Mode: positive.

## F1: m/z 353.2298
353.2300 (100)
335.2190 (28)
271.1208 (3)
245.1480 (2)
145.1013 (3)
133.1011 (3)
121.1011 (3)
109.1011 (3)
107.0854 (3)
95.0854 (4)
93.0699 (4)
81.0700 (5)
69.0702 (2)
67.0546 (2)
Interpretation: Precursor loses H2O to 335.2190. Small ions: 145.1013 C11H13+, 133.1011 C10H13+, 121.1011 C9H13+, 109.1011 C8H13+, 107.0854 C8H11+, 95.0854 C7H11+, 93.0699 C7H9+, 81.0700 C6H9+, 69.0702 C5H9+, 67.0546 C5H7+. Candidate ion formulas, none certain: C18H34NaO5+, score 0.17. It comes off at 5.0 min.

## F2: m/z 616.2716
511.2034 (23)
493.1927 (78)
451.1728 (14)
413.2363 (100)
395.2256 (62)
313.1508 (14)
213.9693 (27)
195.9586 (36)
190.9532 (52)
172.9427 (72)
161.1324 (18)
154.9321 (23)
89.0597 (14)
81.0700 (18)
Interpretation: Small ions: 161.1324 C12H17+, 89.0597 C4H9O2+, 81.0700 C6H9+. It comes off at 5.1 min.

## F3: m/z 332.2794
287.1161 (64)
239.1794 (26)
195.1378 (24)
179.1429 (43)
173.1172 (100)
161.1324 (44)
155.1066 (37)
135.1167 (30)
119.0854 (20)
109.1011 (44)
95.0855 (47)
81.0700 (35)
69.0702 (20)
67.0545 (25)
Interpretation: Likely formula C18H34O4 ([M+NH4]+, ion C18H38NO4+). Class: Fatty Acyls. It comes off at 5.1 min.
Peak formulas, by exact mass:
- 179.1429 = C12H19O+
- 173.1172 = C9H17O3+
- 161.1324 = C12H17+
- 155.1066 = C9H15O2+
- 135.1167 = C10H15+
- 119.0854 = C9H11+
- 109.1011 = C8H13+
- 95.0855 = C7H11+
- 81.0700 = C6H9+
- 69.0702 = C5H9+
- 67.0545 = C5H7+

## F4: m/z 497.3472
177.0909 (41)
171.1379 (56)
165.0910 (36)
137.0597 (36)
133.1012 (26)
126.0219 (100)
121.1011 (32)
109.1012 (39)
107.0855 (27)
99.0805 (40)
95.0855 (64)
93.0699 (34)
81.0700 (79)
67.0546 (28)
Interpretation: Composition C28H49O7+; not identified further. This ion alone may not settle the call. It comes off at 5.4 min.
Peak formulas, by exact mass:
- 177.0909 = C11H13O2+
- 171.1379 = C10H19O2+
- 165.0910 = C10H13O2+
- 137.0597 = C8H9O2+
- 133.1012 = C10H13+
- 121.1011 = C9H13+
- 109.1012 = C8H13+
- 107.0855 = C8H11+
- 99.0805 = C6H11O+
- 95.0855 = C7H11+
- 93.0699 = C7H9+
- 81.0700 = C6H9+
- 67.0546 = C5H7+

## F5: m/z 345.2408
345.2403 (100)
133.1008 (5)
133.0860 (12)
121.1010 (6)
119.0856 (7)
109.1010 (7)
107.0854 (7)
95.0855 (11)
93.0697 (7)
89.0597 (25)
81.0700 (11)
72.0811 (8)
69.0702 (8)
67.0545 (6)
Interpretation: Small ions: 133.1008 C10H13+, 133.0860 C6H13O3+, 121.1010 C9H13+, 119.0856 C9H11+, 109.1010 C8H13+, 107.0854 C8H11+, 95.0855 C7H11+, 93.0697 C7H9+, 89.0597 C4H9O2+, 81.0700 C6H9+, 72.0811 C4H10N+, 69.0702 C5H9+, 67.0545 C5H7+. Often a marker: 133.0860 (polyethylene glycol unit), 89.0597 (polyethylene glycol unit); isomers are possible. It comes off at 5.0 min.

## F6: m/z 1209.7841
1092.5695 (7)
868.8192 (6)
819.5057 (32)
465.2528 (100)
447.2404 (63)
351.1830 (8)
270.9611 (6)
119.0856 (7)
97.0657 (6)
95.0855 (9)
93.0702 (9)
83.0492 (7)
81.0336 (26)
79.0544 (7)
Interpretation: Small ions: 119.0856 C9H11+, 95.0855 C7H11+, 93.0702 C7H9+, 83.0492 C5H7O+, 81.0336 C5H5O+, 79.0544 C6H7+. It comes off at 5.3 min.

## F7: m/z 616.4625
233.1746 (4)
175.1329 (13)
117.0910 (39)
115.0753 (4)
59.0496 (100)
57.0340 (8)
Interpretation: Likely PPG (10), CC(O)COC(C)COC(C)COC(C)COC(C)COC(C)COC(C)COC(C)COC(C)COC(C)CO (C30H62O11, [M+NH4]+). Class: Organooxygen compounds. It comes off at 5.2 min.
Chance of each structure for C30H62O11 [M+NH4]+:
- PPG (10), CC(O)COC(C)COC(C)COC(C)COC(C)COC(C)COC(C)COC(C)COC(C)COC(C)CO (81%)
- CC(O)COC(C)COC(C)COC(C)COC(C)COCC(C)OCC(C)OCC(C)OCC(C)OCC(C)O (6%)
- something else (13%)
Peak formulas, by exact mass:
- 233.1746 = C12H25O4+
- 175.1329 = C9H19O3+
- 117.0910 = C6H13O2+
- 115.0753 = C6H11O2+
- 59.0496 = C3H7O+
- 57.0340 = C3H5O+

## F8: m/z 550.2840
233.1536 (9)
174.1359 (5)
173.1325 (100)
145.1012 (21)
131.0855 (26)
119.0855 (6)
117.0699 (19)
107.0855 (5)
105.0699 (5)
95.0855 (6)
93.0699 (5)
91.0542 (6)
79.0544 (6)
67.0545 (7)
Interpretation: Likely formula C25H40O12 ([M+NH4]+, ion C25H44NO12+). It comes off at 5.4 min.
Peak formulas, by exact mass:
- 233.1536 = C15H21O2+
- 173.1325 = C13H17+
- 145.1012 = C11H13+
- 131.0855 = C10H11+
- 119.0855 = C9H11+
- 117.0699 = C9H9+
- 107.0855 = C8H11+
- 105.0699 = C8H9+
- 95.0855 = C7H11+
- 93.0699 = C7H9+
- 91.0542 = C7H7+
- 79.0544 = C6H7+
- 67.0545 = C5H7+

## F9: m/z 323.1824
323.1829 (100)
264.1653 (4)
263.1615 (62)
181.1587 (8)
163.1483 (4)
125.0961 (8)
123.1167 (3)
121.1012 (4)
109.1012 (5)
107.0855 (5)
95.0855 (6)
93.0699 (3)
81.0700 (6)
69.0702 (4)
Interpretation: Likely formula C16H28O5 ([M+Na]+, ion C16H28NaO5+). It comes off at 5.4 min.
Peak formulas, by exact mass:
- 323.1829 = precursor
- 263.1615 = C14H24NaO3+ loss of C2H4O2
- 181.1587 = C12H21O+
- 163.1483 = C12H19+
- 125.0961 = C8H13O+
- 123.1167 = C9H15+
- 121.1012 = C9H13+
- 109.1012 = C8H13+
- 107.0855 = C8H11+
- 95.0855 = C7H11+
- 93.0699 = C7H9+
- 81.0700 = C6H9+
- 69.0702 = C5H9+

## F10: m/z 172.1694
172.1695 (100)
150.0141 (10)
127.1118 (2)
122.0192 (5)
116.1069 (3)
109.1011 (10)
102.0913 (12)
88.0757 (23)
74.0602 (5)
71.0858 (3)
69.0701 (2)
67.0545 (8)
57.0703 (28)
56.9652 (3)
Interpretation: [M+H]+ of C10H21NO; best candidate, uncertain: Decanamide, CCCCCCCCCC(N)=O. Class: Fatty Acyls. It comes off at 5.1 min.
Chance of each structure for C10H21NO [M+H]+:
- Decanamide, CCCCCCCCCC(N)=O (69%)
- something else (31%)
Peak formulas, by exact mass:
- 172.1695 = precursor
- 127.1118 = C8H15O+ loss of C2H7N
- 116.1069 = C6H14NO+ loss of C4H8
- 109.1011 = C8H13+ loss of C2H9NO
- 102.0913 = C5H12NO+ loss of C5H10
- 88.0757 = C4H10NO+ loss of C6H12
- 74.0602 = C3H8NO+ loss of C7H14
- 71.0858 = C5H11+
- 69.0701 = C5H9+
- 67.0545 = C5H7+
- 57.0703 = C4H9+

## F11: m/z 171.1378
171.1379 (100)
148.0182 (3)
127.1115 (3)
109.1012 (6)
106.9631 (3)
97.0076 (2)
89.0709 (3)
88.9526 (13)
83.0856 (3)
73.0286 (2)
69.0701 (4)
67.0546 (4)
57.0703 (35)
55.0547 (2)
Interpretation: Tentatively 2-hydroxyethyl octanoate, CCCCCCCC(=O)OCCO or a related isomer (C10H20O3, [M+H-H2O]+). It comes off at 5.0 min.
Chance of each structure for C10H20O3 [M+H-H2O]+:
- 2-hydroxyethyl octanoate, CCCCCCCC(=O)OCCO (37%)
- something else (63%)
Peak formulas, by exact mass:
- 171.1379 = precursor
- 127.1115 = C8H15O+ loss of C2H4O
- 109.1012 = C8H13+ loss of C2H6O2
- 83.0856 = C6H11+ loss of C4H8O2
- 73.0286 = C3H5O2+ loss of C7H14
- 69.0701 = C5H9+
- 67.0546 = C5H7+
- 57.0703 = C4H9+
- 55.0547 = C4H7+

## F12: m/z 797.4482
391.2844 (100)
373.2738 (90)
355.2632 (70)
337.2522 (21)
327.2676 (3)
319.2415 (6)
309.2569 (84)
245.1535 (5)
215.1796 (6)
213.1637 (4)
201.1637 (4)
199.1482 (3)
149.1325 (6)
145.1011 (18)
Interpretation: Likely formula C36H70O17 ([M+Na]+, ion C36H70NaO17+). This ion alone may not settle the call. It comes off at 5.4 min.
Peak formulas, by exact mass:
- 391.2844 = C24H39O4+
- 373.2738 = C24H37O3+
- 355.2632 = C24H35O2+
- 337.2522 = C24H33O+
- 319.2415 = C24H31+
- 309.2569 = C23H33+
- 245.1535 = C16H21O2+
- 215.1796 = C16H23+
- 149.1325 = C11H17+
- 145.1011 = C11H13+

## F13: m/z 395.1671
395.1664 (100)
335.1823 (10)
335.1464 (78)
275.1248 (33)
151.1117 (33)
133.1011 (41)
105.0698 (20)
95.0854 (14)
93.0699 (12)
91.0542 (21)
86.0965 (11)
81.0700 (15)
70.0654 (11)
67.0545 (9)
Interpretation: Precursor loses C2H4O2 to 335.1464. Small ions: 133.1011 C10H13+, 105.0698 C8H9+, 95.0854 C7H11+, 93.0699 C7H9+, 91.0542 C7H7+, 86.0965 C5H12N+, 81.0700 C6H9+, 70.0654 C4H8N+, 67.0545 C5H7+. Often a marker: 91.0542 (benzyl or tropylium); isomers are possible. It comes off at 5.0 min.

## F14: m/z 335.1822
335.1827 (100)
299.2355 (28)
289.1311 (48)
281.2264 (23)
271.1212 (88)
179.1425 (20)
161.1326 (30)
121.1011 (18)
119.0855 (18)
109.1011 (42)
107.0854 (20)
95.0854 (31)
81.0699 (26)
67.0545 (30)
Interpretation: Likely formula C17H28O5 ([M+Na]+, ion C17H28NaO5+). This ion alone may not settle the call. It comes off at 5.0 min.
Peak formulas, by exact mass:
- 335.1827 = precursor
- 179.1425 = C12H19O+
- 161.1326 = C12H17+
- 121.1011 = C9H13+
- 119.0855 = C9H11+
- 109.1011 = C8H13+
- 107.0854 = C8H11+
- 95.0854 = C7H11+
- 81.0699 = C6H9+
- 67.0545 = C5H7+

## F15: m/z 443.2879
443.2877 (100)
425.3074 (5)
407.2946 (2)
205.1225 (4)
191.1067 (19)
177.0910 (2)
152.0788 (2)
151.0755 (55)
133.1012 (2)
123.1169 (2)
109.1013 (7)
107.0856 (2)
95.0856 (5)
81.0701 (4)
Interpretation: Best ion formula, uncertain: C24H40N2NaO4+. This ion alone may not settle the call. It comes off at 5.3 min.
Peak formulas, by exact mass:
- 443.2877 = precursor
- 205.1225 = C13H17O2+
- 191.1067 = C12H15O2+
- 177.0910 = C11H13O2+
- 151.0755 = C9H11O2+
- 109.1013 = C8H13+
- 107.0856 = C8H11+
- 95.0856 = C7H11+
- 81.0701 = C6H9+

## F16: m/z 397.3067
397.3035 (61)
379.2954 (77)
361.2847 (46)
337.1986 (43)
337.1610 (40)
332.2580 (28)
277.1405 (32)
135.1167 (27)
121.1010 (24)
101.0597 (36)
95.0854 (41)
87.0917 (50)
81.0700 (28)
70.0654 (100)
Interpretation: Best ion formula, uncertain: C22H41N2O4+. It comes off at 5.0 min.
Peak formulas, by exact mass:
- 397.3035 = precursor
- 379.2954 = C22H39N2O3+ loss of H2O
- 361.2847 = C22H37N2O2+ loss of 2 H2O
- 332.2580 = C21H34NO2+ loss of CH7NO2
- 135.1167 = C10H15+
- 121.1010 = C9H13+
- 101.0597 = C5H9O2+
- 95.0854 = C7H11+
- 87.0917 = C4H11N2+
- 81.0700 = C6H9+
- 70.0654 = C4H8N+

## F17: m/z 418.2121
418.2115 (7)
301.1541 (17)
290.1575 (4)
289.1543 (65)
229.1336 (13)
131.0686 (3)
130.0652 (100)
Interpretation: Likely formula C25H27N3O3 ([M+H]+, ion C25H28N3O3+). It comes off at 5.2 min.
Peak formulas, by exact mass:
- 418.2115 = precursor
- 301.1541 = C17H21N2O3+
- 289.1543 = C16H21N2O3+
- 229.1336 = C14H17N2O+
- 130.0652 = C9H8N+

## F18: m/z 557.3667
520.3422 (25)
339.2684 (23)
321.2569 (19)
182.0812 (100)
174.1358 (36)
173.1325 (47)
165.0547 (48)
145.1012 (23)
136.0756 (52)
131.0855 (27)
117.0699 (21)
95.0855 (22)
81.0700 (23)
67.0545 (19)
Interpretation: [M+H]+ of C33H49NO6; best candidate, uncertain: Phe-CA, CC(CCC(=O)NC(Cc1ccccc1)C(=O)O)C1CCC2C3C(O)CC4CC(O)CCC4(C)C3CC(O)C12C. What was isolated is the M+1 isotope of that ion. It comes off at 5.4 min.

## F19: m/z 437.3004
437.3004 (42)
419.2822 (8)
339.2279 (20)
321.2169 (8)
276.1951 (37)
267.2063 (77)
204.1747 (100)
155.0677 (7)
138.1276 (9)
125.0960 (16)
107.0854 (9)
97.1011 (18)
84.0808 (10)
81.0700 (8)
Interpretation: Best ion formula, uncertain: C24H41N2O5+. It comes off at 5.1 min.
Peak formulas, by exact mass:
- 437.3004 = precursor
- 339.2279 = C18H31N2O4+ loss of C6H10O
- 321.2169 = C18H29N2O3+
- 276.1951 = C17H26NO2+
- 267.2063 = C15H27N2O2+
- 204.1747 = C14H22N+
- 138.1276 = C9H16N+
- 125.0960 = C8H13O+
- 107.0854 = C8H11+
- 97.1011 = C7H13+
- 84.0808 = C5H10N+
- 81.0700 = C6H9+

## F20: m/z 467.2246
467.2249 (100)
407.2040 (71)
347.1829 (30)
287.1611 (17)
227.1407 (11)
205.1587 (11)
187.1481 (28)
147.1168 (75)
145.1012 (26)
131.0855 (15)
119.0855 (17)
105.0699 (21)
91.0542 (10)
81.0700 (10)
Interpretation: Likely formula C22H36O9 ([M+Na]+, ion C22H36NaO9+). It comes off at 5.2 min.
Peak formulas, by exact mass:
- 467.2249 = precursor
- 407.2040 = C20H32NaO7+ loss of C2H4O2
- 347.1829 = C18H28NaO5+
- 287.1611 = C16H24NaO3+
- 227.1407 = C14H20NaO+
- 205.1587 = C14H21O+
- 187.1481 = C14H19+
- 147.1168 = C11H15+
- 145.1012 = C11H13+
- 131.0855 = C10H11+
- 119.0855 = C9H11+
- 105.0699 = C8H9+
- 91.0542 = C7H7+
- 81.0700 = C6H9+

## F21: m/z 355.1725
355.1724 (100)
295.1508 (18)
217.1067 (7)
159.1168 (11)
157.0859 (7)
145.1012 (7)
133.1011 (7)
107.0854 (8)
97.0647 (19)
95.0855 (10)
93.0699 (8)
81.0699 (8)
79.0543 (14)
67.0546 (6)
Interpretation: Likely formula C16H28O7 ([M+Na]+, ion C16H28NaO7+). It comes off at 5.0 min.
Peak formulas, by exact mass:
- 355.1724 = precursor
- 295.1508 = C14H24NaO5+ loss of C2H4O2
- 217.1067 = C10H17O5+
- 159.1168 = C12H15+
- 157.0859 = C8H13O3+
- 145.1012 = C11H13+
- 133.1011 = C10H13+
- 107.0854 = C8H11+
- 97.0647 = C6H9O+
- 95.0855 = C7H11+
- 93.0699 = C7H9+
- 81.0699 = C6H9+
- 79.0543 = C6H7+
- 67.0546 = C5H7+

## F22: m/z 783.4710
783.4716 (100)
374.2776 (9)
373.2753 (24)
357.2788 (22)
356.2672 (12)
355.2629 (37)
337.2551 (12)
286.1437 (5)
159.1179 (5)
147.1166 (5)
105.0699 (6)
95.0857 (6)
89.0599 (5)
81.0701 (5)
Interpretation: [M+Na]+ of C36H72O16; best candidate, uncertain: CCCCCCCC(=O)OCCOCCOCCOCCOCCOCCOCCOCCOCCOCCOCCOCCOCCOCCO. This ion alone may not settle the call. It comes off at 5.3 min.
Peak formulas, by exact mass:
- 783.4716 = precursor
- 373.2753 = C24H37O3+
- 357.2788 = C24H37O2+
- 355.2629 = C24H35O2+
- 147.1166 = C11H15+
- 105.0699 = C8H9+
- 95.0857 = C7H11+
- 89.0599 = C4H9O2+
- 81.0701 = C6H9+

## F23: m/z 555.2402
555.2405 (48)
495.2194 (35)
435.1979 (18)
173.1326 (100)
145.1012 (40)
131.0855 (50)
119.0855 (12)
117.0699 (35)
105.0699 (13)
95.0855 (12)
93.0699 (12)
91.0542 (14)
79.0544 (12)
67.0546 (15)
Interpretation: Likely formula C25H40O12 ([M+Na]+, ion C25H40NaO12+). This ion alone may not settle the call. It comes off at 5.4 min.
Peak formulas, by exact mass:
- 555.2405 = precursor
- 495.2194 = C23H36NaO10+ loss of C2H4O2
- 435.1979 = C21H32NaO8+
- 173.1326 = C13H17+
- 145.1012 = C11H13+
- 131.0855 = C10H11+
- 119.0855 = C9H11+
- 117.0699 = C9H9+
- 105.0699 = C8H9+
- 95.0855 = C7H11+
- 93.0699 = C7H9+
- 91.0542 = C7H7+
- 79.0544 = C6H7+
- 67.0546 = C5H7+

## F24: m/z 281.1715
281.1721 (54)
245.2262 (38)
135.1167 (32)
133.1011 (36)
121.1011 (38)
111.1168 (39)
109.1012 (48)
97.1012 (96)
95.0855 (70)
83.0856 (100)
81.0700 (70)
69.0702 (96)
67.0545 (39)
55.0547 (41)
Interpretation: Best ion formula, uncertain: C14H26NaO4+. It comes off at 5.2 min.
Peak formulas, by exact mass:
- 281.1721 = precursor
- 135.1167 = C10H15+
- 133.1011 = C10H13+
- 121.1011 = C9H13+
- 111.1168 = C8H15+
- 109.1012 = C8H13+
- 97.1012 = C7H13+
- 95.0855 = C7H11+
- 83.0856 = C6H11+
- 81.0700 = C6H9+
- 69.0702 = C5H9+
- 67.0545 = C5H7+
- 55.0547 = C4H7+

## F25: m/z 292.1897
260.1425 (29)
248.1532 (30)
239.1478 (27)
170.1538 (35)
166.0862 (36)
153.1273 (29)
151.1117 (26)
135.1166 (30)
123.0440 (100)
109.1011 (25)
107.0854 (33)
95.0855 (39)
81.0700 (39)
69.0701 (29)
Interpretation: Likely formula C17H25NO3 ([M+H]+, ion C17H26NO3+). A better scan would help confirm this. It comes off at 5.0 min.
Chance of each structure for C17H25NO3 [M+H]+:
- N-[(3,4-dihydroxyphenyl)methyl]-8-methylnon-6-enamide, CC(C)C=CCCCCC(=O)NCc1ccc(O)c(O)c1 (48%)
- something else (52%)
Peak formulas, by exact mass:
- 170.1538 = C10H20NO+
- 166.0862 = C9H12NO2+
- 153.1273 = C10H17O+
- 151.1117 = C10H15O+
- 135.1166 = C10H15+
- 123.0440 = C7H7O2+
- 109.1011 = C8H13+
- 107.0854 = C8H11+
- 95.0855 = C7H11+
- 81.0700 = C6H9+
- 69.0701 = C5H9+

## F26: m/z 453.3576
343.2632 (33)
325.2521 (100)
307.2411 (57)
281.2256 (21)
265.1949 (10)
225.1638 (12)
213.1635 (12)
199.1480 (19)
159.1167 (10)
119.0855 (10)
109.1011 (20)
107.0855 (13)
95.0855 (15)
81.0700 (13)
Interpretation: Composition C27H49O5+; not identified further. Some main peaks are unassigned, so the spectrum may be mixed. It comes off at 5.1 min.

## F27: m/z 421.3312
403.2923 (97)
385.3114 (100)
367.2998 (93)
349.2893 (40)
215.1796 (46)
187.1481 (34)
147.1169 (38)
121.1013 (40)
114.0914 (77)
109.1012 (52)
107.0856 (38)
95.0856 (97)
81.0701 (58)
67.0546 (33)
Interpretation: Precursor loses 2 H2O to 385.3114, 3 H2O to 367.2998. Small ions: 147.1169 C11H15+, 121.1013 C9H13+, 114.0914 C6H12NO+, 109.1012 C8H13+, 107.0856 C8H11+, 95.0856 C7H11+, 81.0701 C6H9+, 67.0546 C5H7+. It comes off at 5.2 min.

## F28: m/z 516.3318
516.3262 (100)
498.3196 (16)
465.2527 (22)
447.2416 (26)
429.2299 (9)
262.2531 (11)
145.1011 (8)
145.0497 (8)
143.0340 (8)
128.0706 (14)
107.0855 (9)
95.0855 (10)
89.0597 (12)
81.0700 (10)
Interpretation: Small ions: 145.1011 C11H13+, 128.0706 C6H10NO2+, 107.0855 C8H11+, 95.0855 C7H11+, 89.0597 C4H9O2+, 81.0700 C6H9+. Often a marker: 89.0597 (polyethylene glycol unit); isomers are possible. It comes off at 5.4 min.

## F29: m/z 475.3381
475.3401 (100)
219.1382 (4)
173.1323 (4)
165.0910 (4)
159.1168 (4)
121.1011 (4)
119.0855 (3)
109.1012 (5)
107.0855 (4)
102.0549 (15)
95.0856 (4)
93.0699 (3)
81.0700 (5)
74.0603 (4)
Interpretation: Small ions: 173.1323 C13H17+, 159.1168 C12H15+, 121.1011 C9H13+, 119.0855 C9H11+, 109.1012 C8H13+, 107.0855 C8H11+, 102.0549 C4H8NO2+, 95.0856 C7H11+, 93.0699 C7H9+, 81.0700 C6H9+, 74.0603 C3H8NO+. Candidate ion formulas, none certain: C24H47N2O7+, score 0.19. It comes off at 5.1 min.

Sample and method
Source: Homo sapiens
Mass spectrometer: Q Exactive
Study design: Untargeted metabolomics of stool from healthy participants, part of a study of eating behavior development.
Extract: ethanol-water (9:1)
Method: C18 RP-UHPLC, Q Exactive, positive mode
Clinical group: healthy
Material: stool
Project: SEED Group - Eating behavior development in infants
